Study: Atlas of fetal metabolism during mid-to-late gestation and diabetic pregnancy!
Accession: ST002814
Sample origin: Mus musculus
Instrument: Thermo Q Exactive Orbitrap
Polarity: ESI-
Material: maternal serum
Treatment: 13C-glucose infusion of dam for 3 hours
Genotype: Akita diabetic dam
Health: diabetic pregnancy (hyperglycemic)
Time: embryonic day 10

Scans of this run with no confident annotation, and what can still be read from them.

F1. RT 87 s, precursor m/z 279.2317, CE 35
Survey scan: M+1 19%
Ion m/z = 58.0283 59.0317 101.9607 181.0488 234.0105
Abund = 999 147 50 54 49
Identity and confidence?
Tentative composition C18H31O2-. Some main peaks are unassigned, so the spectrum may be mixed.

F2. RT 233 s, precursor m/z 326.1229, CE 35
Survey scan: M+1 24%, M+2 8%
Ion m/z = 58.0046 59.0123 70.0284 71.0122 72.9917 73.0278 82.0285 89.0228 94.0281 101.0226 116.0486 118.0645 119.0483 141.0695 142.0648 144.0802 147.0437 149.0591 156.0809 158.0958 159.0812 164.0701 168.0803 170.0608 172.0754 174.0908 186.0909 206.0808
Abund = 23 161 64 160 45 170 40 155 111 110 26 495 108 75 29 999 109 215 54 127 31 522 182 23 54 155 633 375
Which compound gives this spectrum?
Neutral losses: C6H10O5 to 164.0701. Fragments: 206.0808 C11H12NO3-, 156.0809 C11H10N-. [M-H]- of C15H21NO7; best candidate, uncertain: O=CC(NC(Cc1ccccc1)C(=O)O)C(O)C(O)C(O)CO. Estimated probability 0.52.
Possible structures for C15H21NO7 [M-H]- (probability): O=CC(NC(Cc1ccccc1)C(=O)O)C(O)C(O)C(O)CO (0.52) | O=C(O)C(Cc1ccccc1)NC1C(O)OC(CO)C(O)C1O (in silico) (0.05) | something else (0.43)

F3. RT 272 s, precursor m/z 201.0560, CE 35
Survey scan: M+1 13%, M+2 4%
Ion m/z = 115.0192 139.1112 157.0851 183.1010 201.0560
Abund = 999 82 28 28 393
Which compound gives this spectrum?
Formula candidates: C12H9O3- (score 0.42, explains 45%). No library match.

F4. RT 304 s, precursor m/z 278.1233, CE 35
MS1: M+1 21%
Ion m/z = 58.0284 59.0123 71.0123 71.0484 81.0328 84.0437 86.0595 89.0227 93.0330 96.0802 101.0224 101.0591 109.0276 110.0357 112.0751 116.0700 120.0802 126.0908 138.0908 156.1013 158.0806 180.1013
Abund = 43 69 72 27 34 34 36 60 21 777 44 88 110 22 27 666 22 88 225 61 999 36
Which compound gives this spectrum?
Neutral losses: C6H10O5 to 116.0700. Composition C11H20NO7-; not identified further. This scan alone may not settle the call.

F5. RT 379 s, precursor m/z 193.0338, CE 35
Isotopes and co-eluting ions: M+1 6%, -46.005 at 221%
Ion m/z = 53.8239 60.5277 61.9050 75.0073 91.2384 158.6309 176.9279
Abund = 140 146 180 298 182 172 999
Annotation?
Tentative composition C6H9O7-. Some main peaks are unassigned, so the spectrum may be mixed.

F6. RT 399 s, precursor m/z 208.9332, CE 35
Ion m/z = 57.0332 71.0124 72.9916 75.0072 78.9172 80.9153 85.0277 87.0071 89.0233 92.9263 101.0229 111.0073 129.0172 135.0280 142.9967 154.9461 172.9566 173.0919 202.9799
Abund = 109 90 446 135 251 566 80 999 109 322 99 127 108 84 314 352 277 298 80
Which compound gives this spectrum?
Neutral losses: HCl to 172.9566. No formula scored well. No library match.

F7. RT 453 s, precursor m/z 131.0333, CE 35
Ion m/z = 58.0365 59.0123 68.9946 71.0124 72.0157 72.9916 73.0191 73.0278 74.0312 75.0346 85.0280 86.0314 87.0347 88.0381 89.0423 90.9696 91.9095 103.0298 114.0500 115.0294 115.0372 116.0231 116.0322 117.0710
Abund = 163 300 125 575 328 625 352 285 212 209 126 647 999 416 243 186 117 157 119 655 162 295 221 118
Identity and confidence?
Neutral losses: C2H4O2 to 71.0124. No formula scored well. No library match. The spectrum may be mixed.

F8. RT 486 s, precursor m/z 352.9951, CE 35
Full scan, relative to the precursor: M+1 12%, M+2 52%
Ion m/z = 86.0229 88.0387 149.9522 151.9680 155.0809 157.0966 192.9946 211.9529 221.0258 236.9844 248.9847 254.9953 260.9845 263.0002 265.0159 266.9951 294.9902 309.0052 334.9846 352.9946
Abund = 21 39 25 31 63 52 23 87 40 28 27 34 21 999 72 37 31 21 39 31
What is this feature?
Formula candidates: C8H10N4O8PS- (score 0.27, explains 90%). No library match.

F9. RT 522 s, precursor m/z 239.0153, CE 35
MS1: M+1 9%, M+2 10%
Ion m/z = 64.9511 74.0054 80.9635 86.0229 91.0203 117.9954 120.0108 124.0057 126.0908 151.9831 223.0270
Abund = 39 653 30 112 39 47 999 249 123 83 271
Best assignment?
Composition C6H11N2O4S2-; not identified further. This scan alone may not settle the call. Some main peaks are unassigned, so the spectrum may be mixed.

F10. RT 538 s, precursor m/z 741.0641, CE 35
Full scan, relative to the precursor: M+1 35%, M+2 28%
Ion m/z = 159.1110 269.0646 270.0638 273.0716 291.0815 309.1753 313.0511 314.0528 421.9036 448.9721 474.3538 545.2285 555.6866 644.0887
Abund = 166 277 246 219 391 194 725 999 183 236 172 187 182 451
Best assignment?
No formula scored well. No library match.

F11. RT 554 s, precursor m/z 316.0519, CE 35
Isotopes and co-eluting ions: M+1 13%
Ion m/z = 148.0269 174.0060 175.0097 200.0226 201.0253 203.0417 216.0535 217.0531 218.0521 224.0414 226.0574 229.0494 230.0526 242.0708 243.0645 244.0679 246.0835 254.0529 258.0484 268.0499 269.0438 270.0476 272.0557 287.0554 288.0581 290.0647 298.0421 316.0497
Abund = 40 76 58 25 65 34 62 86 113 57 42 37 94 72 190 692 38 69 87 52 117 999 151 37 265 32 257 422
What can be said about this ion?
Neutral losses: H2O to 298.0421, CO to 288.0581, CH2O2 to 270.0476. Formula candidates: C11H15N3O4PS- (score 0.10, explains 84%). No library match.

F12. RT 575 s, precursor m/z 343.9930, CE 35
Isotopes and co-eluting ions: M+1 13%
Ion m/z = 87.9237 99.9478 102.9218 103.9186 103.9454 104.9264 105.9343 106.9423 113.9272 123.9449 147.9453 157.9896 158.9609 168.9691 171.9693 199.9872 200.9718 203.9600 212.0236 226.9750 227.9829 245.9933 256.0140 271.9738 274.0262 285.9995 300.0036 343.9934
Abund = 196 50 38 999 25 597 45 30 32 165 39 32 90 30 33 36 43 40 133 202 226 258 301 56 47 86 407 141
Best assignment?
Likely inorganic or metal-containing ion. Estimated probability 0.80.

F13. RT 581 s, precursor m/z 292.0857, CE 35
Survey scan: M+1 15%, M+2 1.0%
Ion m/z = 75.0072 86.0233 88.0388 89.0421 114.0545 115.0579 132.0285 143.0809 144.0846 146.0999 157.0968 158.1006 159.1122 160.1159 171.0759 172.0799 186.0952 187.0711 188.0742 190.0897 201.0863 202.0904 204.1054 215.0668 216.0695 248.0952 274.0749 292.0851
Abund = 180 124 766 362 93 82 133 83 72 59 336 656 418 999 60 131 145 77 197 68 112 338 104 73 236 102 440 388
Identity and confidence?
Neutral losses: H2O to 274.0749. Composition C10H15N2O8-; not identified further. The selected precursor is its M+1 isotope peak.

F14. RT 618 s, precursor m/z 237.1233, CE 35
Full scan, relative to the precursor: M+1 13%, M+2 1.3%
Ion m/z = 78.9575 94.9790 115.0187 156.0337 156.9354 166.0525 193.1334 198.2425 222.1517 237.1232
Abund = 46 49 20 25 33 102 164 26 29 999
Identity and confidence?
Neutral losses: CO2 to 193.1334. Formula candidates: C12H17N2O3- (score 0.66, explains 52%). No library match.

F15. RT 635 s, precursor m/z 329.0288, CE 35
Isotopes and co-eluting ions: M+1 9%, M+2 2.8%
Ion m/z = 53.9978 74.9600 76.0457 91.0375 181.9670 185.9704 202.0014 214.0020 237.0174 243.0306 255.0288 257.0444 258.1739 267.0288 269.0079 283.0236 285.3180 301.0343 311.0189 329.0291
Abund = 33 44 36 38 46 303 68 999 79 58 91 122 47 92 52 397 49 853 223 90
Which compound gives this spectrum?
Neutral losses: H2O to 311.0189, CO to 301.0343, CH2O2 to 283.0236. Tentative composition C16H9O8-. The call may need more than this one scan. Estimated probability 0.68.

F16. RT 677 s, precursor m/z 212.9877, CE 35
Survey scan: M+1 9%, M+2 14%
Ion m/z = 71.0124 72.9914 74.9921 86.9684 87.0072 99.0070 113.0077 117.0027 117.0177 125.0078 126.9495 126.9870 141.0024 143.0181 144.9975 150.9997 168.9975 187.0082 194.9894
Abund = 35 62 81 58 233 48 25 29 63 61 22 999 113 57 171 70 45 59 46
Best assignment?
Neutral losses: C3H2O3 to 126.9870. Formula candidates: C5H9O5S2- (score 0.10, explains 36%). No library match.

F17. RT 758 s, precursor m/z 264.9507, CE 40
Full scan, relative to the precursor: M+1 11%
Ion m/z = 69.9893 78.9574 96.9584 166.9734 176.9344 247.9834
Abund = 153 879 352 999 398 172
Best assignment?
Neutral losses: H3PO4 to 166.9734. Composition C3H7O10P2-; not identified further. Some main peaks are unassigned, so the spectrum may be mixed.

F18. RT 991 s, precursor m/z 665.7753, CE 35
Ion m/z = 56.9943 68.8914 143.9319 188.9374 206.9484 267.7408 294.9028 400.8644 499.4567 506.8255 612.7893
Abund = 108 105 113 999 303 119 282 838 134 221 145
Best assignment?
Likely inorganic or metal-containing ion. Estimated probability 0.80.

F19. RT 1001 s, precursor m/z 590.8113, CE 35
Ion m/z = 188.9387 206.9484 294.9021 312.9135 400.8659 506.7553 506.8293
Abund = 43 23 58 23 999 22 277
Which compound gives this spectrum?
Likely inorganic or metal-containing ion. Estimated probability 0.80.
